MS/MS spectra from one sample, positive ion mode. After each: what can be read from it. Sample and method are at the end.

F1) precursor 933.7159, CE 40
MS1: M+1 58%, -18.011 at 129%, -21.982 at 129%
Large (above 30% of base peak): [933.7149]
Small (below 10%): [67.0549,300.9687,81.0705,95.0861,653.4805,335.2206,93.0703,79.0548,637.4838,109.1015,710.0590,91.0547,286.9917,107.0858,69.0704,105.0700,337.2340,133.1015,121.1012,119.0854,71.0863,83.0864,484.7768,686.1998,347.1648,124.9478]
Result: Tentative composition C57H98NaO8+. Observed at 10.5 min.
Annotated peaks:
- m/z 67.0549 C5H7+
- m/z 69.0704 C5H9+
- m/z 71.0863 C5H11+
- m/z 79.0548 C6H7+
- m/z 81.0705 C6H9+
- m/z 83.0864 C6H11+
- m/z 91.0547 C7H7+
- m/z 93.0703 C7H9+
- m/z 95.0861 C7H11+
- m/z 105.0700 C8H9+
- m/z 107.0858 C8H11+
- m/z 109.1015 C8H13+
- m/z 119.0854 C9H11+
- m/z 121.1012 C9H13+
- m/z 133.1015 C10H13+
- m/z 335.2206 C18H32NaO4+
- m/z 347.1648 C23H23O3+
- m/z 653.4805 C41H65O6+
- m/z 933.7149 precursor

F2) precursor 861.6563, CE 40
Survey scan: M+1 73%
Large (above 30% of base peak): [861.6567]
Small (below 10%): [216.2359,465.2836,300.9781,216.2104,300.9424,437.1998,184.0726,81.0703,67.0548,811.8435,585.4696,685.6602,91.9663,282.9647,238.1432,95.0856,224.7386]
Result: Fragments with one fitting formula: 95.0856 C7H11+, 81.0703 C6H9+, 67.0548 C5H7+. Observed at 10.5 min.

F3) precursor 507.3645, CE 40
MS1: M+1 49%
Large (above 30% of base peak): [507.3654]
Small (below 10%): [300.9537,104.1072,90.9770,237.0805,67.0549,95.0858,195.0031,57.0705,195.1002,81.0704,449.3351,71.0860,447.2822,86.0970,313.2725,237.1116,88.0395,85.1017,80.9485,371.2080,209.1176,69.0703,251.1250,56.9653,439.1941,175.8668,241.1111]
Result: Fragments with one fitting formula: 104.1072 C5H14NO+, 95.0858 C7H11+, 88.0395 C3H6NO2+, 86.0970 C5H12N+, 85.1017 C6H13+, 81.0704 C6H9+, 71.0860 C5H11+, 69.0703 C5H9+, 67.0549 C5H7+, 57.0705 C4H9+. Observed at 10.5 min.

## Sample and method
Organism: Triticum aestivum
MS platform: Thermo Q Exactive HF-X Orbitrap
This injection: strain: Zhoumai 22; material: grain; extract: 80% methanol; method: positive polarity, C18; chromatography: Reversed phase; Thermo Hypersil GOLD C18 (100 x 2.1mm, 1.9um); sample source: wheat grains
Study: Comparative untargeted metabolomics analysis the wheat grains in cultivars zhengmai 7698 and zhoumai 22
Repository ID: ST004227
